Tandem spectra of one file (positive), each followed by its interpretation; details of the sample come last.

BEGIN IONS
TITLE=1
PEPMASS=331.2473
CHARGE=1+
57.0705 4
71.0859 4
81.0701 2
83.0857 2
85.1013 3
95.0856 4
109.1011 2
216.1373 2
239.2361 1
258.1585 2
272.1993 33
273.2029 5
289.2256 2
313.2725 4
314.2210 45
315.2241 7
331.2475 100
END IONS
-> Mass differences fit NH3 to 314.2210. By mass alone: 95.0856 C7H11+, 85.1013 C6H13+, 71.0859 C5H11+. Retention time: 10.3 min. Collision energy 30.

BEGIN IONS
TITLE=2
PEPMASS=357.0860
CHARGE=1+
181.0728 13 C10H10N2Na+
182.0238 61
198.0517 100 C10H9NNaO2+
199.0549 8
239.0779 8 C12H12N2NaO2+
285.1014 3
313.0963 11
357.0864 26 precursor
END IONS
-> Tentatively Penicillin G, CC1(C)SC2C(NC(=O)Cc3ccccc3)C(=O)N2C1C(=O)O or a related isomer (C16H18N2O4S, [M+Na]+). Confidence 0.53. Retention time: 10.3 min. Collision energy 30.
Structure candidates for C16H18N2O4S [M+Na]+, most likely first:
Penicillin G, CC1(C)SC2C(NC(=O)Cc3ccccc3)C(=O)N2C1C(=O)O: 0.53
benzylpenillic acid, CC1(C)SC2C(C(=O)O)N=C(Cc3ccccc3)N2C1C(=O)O: 0.11
COC1(N=Cc2ccccc2)C(=O)N2C(C(=O)O)C(C)(C)SC21: 0.08
CC1(C)SC(C2N=C(Cc3ccccc3)OC2=O)NC1C(=O)O: 0.03
not listed: 0.25

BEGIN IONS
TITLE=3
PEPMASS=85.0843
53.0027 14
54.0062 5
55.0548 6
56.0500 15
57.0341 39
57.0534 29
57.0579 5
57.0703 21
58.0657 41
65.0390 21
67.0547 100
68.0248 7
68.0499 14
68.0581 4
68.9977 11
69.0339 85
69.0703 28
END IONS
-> Mass differences fit C2H4 to 57.0534. Retention time: 10.4 min. Collision energy 30.

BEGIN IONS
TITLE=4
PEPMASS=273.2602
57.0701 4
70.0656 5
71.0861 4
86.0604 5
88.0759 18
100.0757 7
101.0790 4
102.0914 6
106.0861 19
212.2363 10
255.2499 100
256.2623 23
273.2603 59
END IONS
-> Composition C16H34NO2+; not identified further. The selected precursor is its M+1 isotope peak. Retention time: 10.3 min. Collision energy 30.

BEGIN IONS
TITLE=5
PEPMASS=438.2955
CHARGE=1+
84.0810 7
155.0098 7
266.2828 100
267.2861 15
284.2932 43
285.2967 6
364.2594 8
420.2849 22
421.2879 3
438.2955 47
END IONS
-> Composition C21H45NO6P+; not identified further. Retention time: 10.3 min. Collision energy 30.

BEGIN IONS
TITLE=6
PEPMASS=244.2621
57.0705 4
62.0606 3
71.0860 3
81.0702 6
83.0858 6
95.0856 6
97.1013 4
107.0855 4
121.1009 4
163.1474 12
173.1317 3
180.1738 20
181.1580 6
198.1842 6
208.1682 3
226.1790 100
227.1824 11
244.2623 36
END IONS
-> Composition C15H34NO+; not identified further. This scan alone may not settle the call. Much of the strong signal is not assigned to this ion. The spectrum may be mixed. Retention time: 10.4 min. Collision energy 30.

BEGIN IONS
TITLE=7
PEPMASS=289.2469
57.0705 26 C4H9+
58.0738 5
70.0656 13 C4H8N+
71.0859 18 C5H11+
72.0892 6
74.0603 6 C3H8NO+
85.1015 12 C6H13+
86.1047 5
88.0759 47 C4H10NO+
89.0792 13
106.0862 100 C4H12NO2+
107.0894 30
122.0808 9 C4H12NO3+
226.1790 66 C13H24NO2+ loss of C2H9NO
227.1816 7
240.0985 8
242.2468 30
271.2810 6
END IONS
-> Best ion formula, uncertain: C15H33N2O3+. Confidence 0.71. The spectrum may be mixed. Retention time: 10.4 min. Collision energy 30.

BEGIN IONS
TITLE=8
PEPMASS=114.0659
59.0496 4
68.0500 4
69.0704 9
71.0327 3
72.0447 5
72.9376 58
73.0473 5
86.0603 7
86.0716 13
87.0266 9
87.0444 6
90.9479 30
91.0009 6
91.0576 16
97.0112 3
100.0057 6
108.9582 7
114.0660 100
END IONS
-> Best ion formula, uncertain: C4H8N3O+. The call may need more than this one scan. The spectrum may be mixed. Retention time: 10.4 min. Collision energy 30.

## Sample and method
Source: Homo sapiens
Treatment: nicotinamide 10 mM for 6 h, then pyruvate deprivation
Strain: RKO
Method: positive mode, HSS T3 reversed phase
Material: colorectal cancer cells
Time: 72 h pyruvate deprivation
Genotype: SIRT3 knockdown (shSIRT3)
Dataset: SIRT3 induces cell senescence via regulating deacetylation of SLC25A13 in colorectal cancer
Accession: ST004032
